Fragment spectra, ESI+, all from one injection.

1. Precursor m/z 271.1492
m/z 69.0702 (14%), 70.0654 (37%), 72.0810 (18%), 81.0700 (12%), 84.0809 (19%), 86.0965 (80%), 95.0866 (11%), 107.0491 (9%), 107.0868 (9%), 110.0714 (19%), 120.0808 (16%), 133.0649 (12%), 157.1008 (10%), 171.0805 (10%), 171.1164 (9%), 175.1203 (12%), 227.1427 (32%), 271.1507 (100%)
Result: Fragments with one fitting formula: 120.0808 C8H10N+, 107.0868 C8H11+, 95.0866 C7H11+, 86.0965 C5H12N+, 84.0809 C5H10N+, 81.0700 C6H9+, 72.0810 C4H10N+, 70.0654 C4H8N+, 69.0702 C5H9+. Often a marker: 120.0808 (phenylalanine immonium), 86.0965 (leucine or isoleucine immonium), 84.0809 (lysine or pipecolate immonium); isomers are possible. Formula: undetermined. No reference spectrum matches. tR 2.4 min.

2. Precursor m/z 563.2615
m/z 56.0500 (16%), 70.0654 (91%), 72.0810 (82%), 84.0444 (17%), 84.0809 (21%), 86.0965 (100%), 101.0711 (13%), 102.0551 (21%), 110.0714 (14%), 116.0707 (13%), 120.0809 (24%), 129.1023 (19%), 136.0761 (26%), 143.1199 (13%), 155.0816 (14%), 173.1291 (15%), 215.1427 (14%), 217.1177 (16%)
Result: Fragments with one fitting formula: 120.0809 C8H10N+, 116.0707 C5H10NO2+, 102.0551 C4H8NO2+, 101.0711 C4H9N2O+, 86.0965 C5H12N+, 84.0809 C5H10N+, 84.0444 C4H6NO+, 72.0810 C4H10N+, 70.0654 C4H8N+, 56.0500 C3H6N+. Often a marker: 120.0809 (phenylalanine immonium), 86.0965 (leucine or isoleucine immonium), 84.0809 (lysine or pipecolate immonium); isomers are possible. Formula: undetermined. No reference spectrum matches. tR 2.1 min.

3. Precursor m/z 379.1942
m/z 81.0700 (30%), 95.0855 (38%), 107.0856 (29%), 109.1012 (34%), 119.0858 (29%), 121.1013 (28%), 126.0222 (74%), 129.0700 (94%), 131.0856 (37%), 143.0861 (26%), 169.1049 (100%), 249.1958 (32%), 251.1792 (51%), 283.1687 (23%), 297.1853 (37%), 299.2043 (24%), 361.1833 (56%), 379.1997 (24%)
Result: Mass differences fit H2O to 361.1833. Fragments with one fitting formula: 143.0861 C11H11+, 131.0856 C10H11+, 129.0700 C10H9+, 121.1013 C9H13+, 119.0858 C9H11+, 109.1012 C8H13+, 107.0856 C8H11+, 95.0855 C7H11+, 81.0700 C6H9+. Formula: undetermined. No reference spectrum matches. tR 3.6 min.

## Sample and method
Species: Mus musculus
Acquired on: Q-Exactive
Preparation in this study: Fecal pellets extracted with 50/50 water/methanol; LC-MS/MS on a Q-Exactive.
Latitude and longitude as deposited: 32.84 N, 117.26 W
Cage: 5
Medium: high-fat diet
Time: collection 13
Genotype: LDLR knockout
Material: feces
Dose: 6 weeks
Extract: 50/50 water/methanol
Setting: In chamber
Treatment: intermittent hypoxia (IHH)
Project: Mouse Fecal Metabolites
MassIVE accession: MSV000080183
